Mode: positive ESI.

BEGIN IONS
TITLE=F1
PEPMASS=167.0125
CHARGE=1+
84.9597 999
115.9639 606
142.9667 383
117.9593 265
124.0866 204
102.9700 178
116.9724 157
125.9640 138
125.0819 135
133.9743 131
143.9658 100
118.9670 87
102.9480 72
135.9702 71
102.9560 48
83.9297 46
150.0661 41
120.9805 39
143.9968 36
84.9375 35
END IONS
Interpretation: Reads as inorganic or metal-containing ion. Observed at 7.6 min.

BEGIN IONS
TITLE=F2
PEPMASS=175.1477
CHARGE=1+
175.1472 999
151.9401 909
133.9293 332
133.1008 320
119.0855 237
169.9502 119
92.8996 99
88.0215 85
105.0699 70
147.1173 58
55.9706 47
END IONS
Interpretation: Neutral losses: C3H6 to 133.1008, C4H8 to 119.0855. Ion formula C13H19+; adduct and structure open. This scan alone may not settle the call. Observed at 7.6 min.

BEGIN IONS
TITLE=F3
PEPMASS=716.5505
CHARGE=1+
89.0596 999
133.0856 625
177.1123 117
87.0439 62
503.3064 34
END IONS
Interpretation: Peaks explained: 177.1123 C8H17O4+, 133.0856 C6H13O3+, 89.0596 C4H9O2+. Ion C36H78NO12+, likely [M+NH4]+ of C36H74O12; structure open. Observed at 7.6 min.
Possible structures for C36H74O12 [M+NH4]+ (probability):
  CCCCCCCCCCCCCCOCCOCCOCCOCCOCCOCCOCCOCCOCCOCCOCCO, p=0.46
  something else, p=0.54

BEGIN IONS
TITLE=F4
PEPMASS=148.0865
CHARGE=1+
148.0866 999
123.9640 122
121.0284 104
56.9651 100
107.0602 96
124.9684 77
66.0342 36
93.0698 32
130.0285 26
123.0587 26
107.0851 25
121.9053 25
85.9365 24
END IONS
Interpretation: Fragments: 107.0602 C6H7N2+, 93.0698 C7H9+, 66.0342 C4H4N+. Tentative composition C8H10N3+. Observed at 7.7 min.

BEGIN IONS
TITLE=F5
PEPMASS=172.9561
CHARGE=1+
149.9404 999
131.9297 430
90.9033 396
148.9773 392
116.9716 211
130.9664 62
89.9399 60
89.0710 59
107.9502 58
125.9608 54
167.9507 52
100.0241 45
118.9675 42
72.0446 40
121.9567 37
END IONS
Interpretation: Reads as inorganic or metal-containing ion. Observed at 7.6 min.

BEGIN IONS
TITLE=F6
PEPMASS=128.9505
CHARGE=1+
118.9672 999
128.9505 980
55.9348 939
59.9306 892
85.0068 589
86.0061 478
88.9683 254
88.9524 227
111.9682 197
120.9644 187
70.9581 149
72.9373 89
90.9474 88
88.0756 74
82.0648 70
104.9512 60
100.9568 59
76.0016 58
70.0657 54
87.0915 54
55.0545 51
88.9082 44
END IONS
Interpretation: Reads as inorganic or metal-containing ion. Observed at 7.6 min.

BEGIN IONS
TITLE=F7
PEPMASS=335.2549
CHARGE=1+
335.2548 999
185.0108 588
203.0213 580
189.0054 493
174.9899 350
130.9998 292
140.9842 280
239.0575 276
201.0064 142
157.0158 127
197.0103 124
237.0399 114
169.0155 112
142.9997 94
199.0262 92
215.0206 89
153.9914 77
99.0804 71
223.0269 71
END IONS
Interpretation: Ion formula C19H36NaO3+; adduct and structure open. This ion alone may not settle the call. Some main peaks are unassigned, so the spectrum may be mixed. Observed at 7.5 min.

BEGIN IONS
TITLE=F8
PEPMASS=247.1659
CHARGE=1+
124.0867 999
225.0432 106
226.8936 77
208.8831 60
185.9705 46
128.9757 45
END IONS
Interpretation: Tentative composition C12H19N6+. This scan alone may not settle the call. Observed at 7.6 min.

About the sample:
Organism: Mus musculus
Instrument: Q Exactive
Preparation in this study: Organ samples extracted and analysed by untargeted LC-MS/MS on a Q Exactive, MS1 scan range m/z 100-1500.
Material: liver
Sex: female
Title: ABX 3D Mouse Plates 22-28
